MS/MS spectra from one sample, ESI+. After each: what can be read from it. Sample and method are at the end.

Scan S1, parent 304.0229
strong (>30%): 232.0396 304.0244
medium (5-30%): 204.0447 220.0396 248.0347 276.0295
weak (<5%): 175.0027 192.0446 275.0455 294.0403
Likely metal adduct ion. Observed at 2024 s.

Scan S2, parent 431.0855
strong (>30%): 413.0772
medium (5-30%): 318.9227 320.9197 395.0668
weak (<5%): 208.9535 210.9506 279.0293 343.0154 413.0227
No confident match or formula. Observed at 2006 s.

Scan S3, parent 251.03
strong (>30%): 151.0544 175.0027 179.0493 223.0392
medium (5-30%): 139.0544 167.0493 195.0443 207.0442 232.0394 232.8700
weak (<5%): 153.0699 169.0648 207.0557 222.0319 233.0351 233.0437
Reads as calcium adduct ion (CaC10H13NO2S+). Observed at 2049 s.

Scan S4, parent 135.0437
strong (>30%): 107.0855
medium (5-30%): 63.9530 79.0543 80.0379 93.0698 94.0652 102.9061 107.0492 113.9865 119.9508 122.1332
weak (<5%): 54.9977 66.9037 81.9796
Not annotated. Observed at 2035 s.

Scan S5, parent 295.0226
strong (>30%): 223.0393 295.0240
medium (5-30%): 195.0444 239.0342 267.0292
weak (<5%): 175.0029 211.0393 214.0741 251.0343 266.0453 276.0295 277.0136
No annotation. Observed at 2014 s.

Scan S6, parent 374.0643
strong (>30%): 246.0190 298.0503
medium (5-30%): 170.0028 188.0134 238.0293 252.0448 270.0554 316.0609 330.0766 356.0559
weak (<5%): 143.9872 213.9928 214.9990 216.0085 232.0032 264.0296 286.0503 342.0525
Reads as iron adduct ion (FeC14H22O8+). Observed at 1981 s.

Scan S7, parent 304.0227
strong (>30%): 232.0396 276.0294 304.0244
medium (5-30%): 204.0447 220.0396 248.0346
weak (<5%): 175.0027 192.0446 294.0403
Likely metal adduct ion. Observed at 2051 s.

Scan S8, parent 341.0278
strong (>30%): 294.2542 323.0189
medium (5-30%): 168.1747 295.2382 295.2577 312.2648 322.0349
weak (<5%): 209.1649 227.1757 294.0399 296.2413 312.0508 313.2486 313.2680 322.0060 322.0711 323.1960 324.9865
Unknown. Observed at 2056 s.

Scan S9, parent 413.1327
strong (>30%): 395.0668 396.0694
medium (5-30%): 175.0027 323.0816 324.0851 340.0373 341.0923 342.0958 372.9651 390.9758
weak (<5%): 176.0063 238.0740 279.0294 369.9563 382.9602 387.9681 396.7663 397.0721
Reads as iron adduct ion (FeC14H31NO9+). Observed at 2016 s.

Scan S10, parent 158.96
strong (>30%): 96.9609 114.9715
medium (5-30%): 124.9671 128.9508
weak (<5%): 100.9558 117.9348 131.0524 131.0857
Likely inorganic or metal-containing ion. Observed at 2041 s.

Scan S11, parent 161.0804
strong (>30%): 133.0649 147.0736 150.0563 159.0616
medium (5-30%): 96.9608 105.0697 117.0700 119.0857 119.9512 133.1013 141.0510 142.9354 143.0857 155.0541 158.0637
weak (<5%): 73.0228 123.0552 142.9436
Not annotated. Observed at 2034 s.

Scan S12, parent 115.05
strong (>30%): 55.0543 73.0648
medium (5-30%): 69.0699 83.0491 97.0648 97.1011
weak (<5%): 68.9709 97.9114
No annotation. Observed at 2027 s.

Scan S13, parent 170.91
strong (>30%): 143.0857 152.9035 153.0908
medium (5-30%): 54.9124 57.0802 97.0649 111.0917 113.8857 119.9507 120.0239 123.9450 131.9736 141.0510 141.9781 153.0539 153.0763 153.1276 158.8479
Not annotated. Observed at 2066 s.

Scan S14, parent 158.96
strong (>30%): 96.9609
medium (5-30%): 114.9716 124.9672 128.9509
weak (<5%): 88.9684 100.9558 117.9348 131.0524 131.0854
Likely inorganic or metal-containing ion. Observed at 1973 s.

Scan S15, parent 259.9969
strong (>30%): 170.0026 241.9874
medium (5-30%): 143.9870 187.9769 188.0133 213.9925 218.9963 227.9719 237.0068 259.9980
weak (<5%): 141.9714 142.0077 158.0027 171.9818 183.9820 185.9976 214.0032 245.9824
Unknown. Observed at 1983 s.

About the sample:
Source given for the study: environmental samples
MS platform: LTQ Orbitrap Velos Pro
Microcosm type: biotic
Time: day 0
Treatment: DBNPA biocide
Health: hydraulic fracturing unimpacted
Setting: East Elk stream
Material: stream water
Title: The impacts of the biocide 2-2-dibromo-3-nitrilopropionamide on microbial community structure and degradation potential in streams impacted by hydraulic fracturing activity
